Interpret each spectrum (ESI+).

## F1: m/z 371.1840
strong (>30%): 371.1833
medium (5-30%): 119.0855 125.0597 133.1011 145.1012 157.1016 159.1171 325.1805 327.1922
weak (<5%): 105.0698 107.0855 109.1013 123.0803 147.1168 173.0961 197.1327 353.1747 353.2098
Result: Tentative composition C20H28NaO5+. Another ion of the same compound would help confirm this. Elutes at 522 s.
Assigned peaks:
m/z 105.0698 C8H9+
m/z 107.0855 C8H11+
m/z 109.1013 C8H13+
m/z 119.0855 C9H11+
m/z 123.0803 C8H11O+
m/z 125.0597 C7H9O2+
m/z 133.1011 C10H13+
m/z 147.1168 C11H15+
m/z 157.1016 C12H13+
m/z 159.1171 C12H15+
m/z 173.0961 C12H13O+
m/z 197.1327 C15H17+
m/z 371.1833 C20H28NaO5+ (precursor)

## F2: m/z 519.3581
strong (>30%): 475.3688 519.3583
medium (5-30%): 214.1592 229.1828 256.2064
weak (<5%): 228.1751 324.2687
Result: Ion C33H47N2O3+, likely [M+H]+ of C33H46N2O3; structure open. Elutes at 528 s.
Assigned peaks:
m/z 214.1592 C15H20N+
m/z 229.1828 C16H23N+•
m/z 256.2064 C18H26N+
m/z 324.2687 C23H34N+
m/z 475.3688 C32H47N2O+
m/z 519.3583 C33H47N2O3+ (precursor)

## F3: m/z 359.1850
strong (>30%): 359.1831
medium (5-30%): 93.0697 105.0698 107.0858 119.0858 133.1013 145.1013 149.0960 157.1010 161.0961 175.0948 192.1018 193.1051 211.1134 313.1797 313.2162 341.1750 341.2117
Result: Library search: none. No confident formula. Neutral losses: H2O to 341.1750, CH2O2 to 313.1797. By mass alone: 157.1010 C12H13+, 149.0960 C10H13O+, 133.1013 C10H13+, 119.0858 C9H11+, 107.0858 C8H11+, 105.0698 C8H9+, 93.0697 C7H9+. Elutes at 527 s.

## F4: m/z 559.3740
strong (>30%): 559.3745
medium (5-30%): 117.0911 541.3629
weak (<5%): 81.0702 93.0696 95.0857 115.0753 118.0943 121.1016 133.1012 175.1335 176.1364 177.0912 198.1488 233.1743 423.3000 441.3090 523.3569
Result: Tentative composition C32H51N2O6+. A better scan would help confirm this. Elutes at 505 s.
Assigned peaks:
m/z 81.0702 C6H9+
m/z 93.0696 C7H9+
m/z 95.0857 C7H11+
m/z 115.0753 C6H11O2+
m/z 117.0911 C6H13O2+
m/z 121.1016 C9H13+
m/z 133.1012 C10H13+
m/z 175.1335 C9H19O3+
m/z 177.0912 C11H13O2+
m/z 198.1488 C11H20NO2+
m/z 233.1743 C12H25O4+
m/z 423.3000 C27H39N2O2+
m/z 541.3629 C32H49N2O5+
m/z 559.3745 C32H51N2O6+ (precursor)

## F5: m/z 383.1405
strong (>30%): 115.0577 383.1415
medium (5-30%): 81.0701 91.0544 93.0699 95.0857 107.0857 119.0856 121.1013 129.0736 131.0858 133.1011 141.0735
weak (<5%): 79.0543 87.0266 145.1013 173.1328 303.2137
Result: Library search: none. No confident formula. By mass alone: 133.1011 C10H13+, 131.0858 C10H11+, 121.1013 C9H13+, 119.0856 C9H11+, 107.0857 C8H11+, 95.0857 C7H11+, 93.0699 C7H9+, 91.0544 C7H7+, 81.0701 C6H9+. Elutes at 526 s.

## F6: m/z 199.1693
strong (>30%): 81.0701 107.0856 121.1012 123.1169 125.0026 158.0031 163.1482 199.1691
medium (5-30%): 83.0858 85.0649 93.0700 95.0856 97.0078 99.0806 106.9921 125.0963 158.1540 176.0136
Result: Ion C12H23O2+, likely [M+H]+ of C12H22O2; structure open. Elutes at 524 s.
Assigned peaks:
m/z 81.0701 C6H9+
m/z 83.0858 C6H11+
m/z 85.0649 C5H9O+
m/z 93.0700 C7H9+
m/z 95.0856 C7H11+
m/z 99.0806 C6H11O+
m/z 107.0856 C8H11+
m/z 121.1012 C9H13+
m/z 123.1169 C9H15+
m/z 125.0963 C8H13O+
m/z 163.1482 C12H19+
m/z 199.1691 C12H23O2+ (precursor)

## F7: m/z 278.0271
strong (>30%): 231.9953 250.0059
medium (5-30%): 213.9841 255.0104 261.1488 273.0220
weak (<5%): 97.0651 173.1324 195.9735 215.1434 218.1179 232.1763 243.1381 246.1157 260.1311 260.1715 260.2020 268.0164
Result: Likely metal adduct ion. Elutes at 508 s.

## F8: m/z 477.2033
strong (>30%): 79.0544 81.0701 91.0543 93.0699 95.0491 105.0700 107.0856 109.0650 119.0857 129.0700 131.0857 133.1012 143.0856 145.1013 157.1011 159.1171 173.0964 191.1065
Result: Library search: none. Candidate ion formulas, none certain: C25H34O7P+ (100% of fragment height). By mass alone: 159.1171 C12H15+, 157.1011 C12H13+, 143.0856 C11H11+, 133.1012 C10H13+, 131.0857 C10H11+, 129.0700 C10H9+, 119.0857 C9H11+, 109.0650 C7H9O+, 107.0856 C8H11+, 105.0700 C8H9+, 95.0491 C6H7O+, 93.0699 C7H9+, 91.0543 C7H7+, 81.0701 C6H9+, 79.0544 C6H7+. Elutes at 518 s.

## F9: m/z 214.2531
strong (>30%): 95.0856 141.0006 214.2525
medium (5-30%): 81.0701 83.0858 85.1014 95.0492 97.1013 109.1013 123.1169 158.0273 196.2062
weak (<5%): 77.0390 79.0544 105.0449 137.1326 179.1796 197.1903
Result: Composition C14H32N+; not identified further. Elutes at 531 s.

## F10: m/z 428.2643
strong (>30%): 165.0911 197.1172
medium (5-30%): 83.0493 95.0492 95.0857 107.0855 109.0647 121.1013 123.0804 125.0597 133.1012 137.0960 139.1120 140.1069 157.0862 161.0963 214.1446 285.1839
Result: Ion C22H38NO7+, likely [M+H]+ of C22H37NO7; structure open. Elutes at 511 s.
Assigned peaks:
m/z 83.0493 C5H7O+
m/z 95.0492 C6H7O+
m/z 95.0857 C7H11+
m/z 107.0855 C8H11+
m/z 109.0647 C7H9O+
m/z 121.1013 C9H13+
m/z 123.0804 C8H11O+
m/z 125.0597 C7H9O2+
m/z 133.1012 C10H13+
m/z 137.0960 C9H13O+
m/z 139.1120 C9H15O+
m/z 140.1069 C8H14NO+
m/z 157.0862 C8H13O3+
m/z 161.0963 C11H13O+
m/z 165.0911 C10H13O2+
m/z 197.1172 C11H17O3+
m/z 214.1446 C11H20NO3+

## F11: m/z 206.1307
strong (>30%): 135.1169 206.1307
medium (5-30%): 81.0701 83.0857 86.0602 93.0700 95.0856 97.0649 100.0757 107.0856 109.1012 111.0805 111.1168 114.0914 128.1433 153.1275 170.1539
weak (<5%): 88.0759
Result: Tentative composition C10H21ClNO+. Elutes at 517 s.
Assigned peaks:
m/z 81.0701 C6H9+
m/z 83.0857 C6H11+
m/z 86.0602 C4H8NO+
m/z 88.0759 C4H10NO+
m/z 93.0700 C7H9+
m/z 95.0856 C7H11+
m/z 97.0649 C6H9O+
m/z 100.0757 C5H10NO+
m/z 107.0856 C8H11+
m/z 109.1012 C8H13+
m/z 111.0805 C7H11O+
m/z 111.1168 C8H15+
m/z 114.0914 C6H12NO+
m/z 128.1433 C8H18N+
m/z 170.1539 C10H20NO+
m/z 206.1307 C10H21ClNO+ (precursor)

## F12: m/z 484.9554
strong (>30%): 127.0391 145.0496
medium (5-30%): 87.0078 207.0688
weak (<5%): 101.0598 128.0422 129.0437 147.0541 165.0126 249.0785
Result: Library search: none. No confident formula. By mass alone: 145.0496 C6H9O4+, 127.0391 C6H7O3+, 87.0078 C3H3O3+. Elutes at 503 s.

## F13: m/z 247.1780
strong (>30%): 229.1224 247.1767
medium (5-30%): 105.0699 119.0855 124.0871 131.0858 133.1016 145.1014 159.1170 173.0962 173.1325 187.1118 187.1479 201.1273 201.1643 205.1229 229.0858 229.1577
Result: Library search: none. No confident formula. Elutes at 512 s.

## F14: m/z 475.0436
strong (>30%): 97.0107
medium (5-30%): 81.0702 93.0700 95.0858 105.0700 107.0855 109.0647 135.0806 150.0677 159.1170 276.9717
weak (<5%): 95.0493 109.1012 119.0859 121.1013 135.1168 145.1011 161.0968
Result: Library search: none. No confident formula. By mass alone: 159.1170 C12H15+, 135.0806 C9H11O+, 109.0647 C7H9O+, 107.0855 C8H11+, 105.0700 C8H9+, 95.0858 C7H11+, 93.0700 C7H9+, 81.0702 C6H9+. Elutes at 504 s.

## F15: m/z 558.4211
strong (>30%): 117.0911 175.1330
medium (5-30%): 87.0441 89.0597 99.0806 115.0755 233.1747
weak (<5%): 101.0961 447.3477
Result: [M+NH4]+ of C27H56O10; best candidate, uncertain: PPG (9), CC(O)COC(C)COC(C)COC(C)COC(C)COC(C)COC(C)COC(C)COC(C)CO. Class: Organooxygen compounds. Elutes at 509 s.
Ranked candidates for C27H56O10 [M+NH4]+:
PPG (9), CC(O)COC(C)COC(C)COC(C)COC(C)COC(C)COC(C)COC(C)COC(C)CO, p=0.66
something else, p=0.34
Assigned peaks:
m/z 87.0441 C4H7O2+
m/z 89.0597 C4H9O2+
m/z 99.0806 C6H11O+
m/z 101.0961 C6H13O+
m/z 115.0755 C6H11O2+
m/z 117.0911 C6H13O2+
m/z 175.1330 C9H19O3+
m/z 233.1747 C12H25O4+

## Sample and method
Source given for the study: environmental samples
Acquired on: Q Exactive
Preparation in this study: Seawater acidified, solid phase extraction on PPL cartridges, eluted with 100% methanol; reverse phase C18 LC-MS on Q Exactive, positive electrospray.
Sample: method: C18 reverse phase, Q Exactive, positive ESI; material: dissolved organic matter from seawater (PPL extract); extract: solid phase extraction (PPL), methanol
Data set: Lab ETNP 2017 and 2018
Keywords: DOM, marine metabolomes
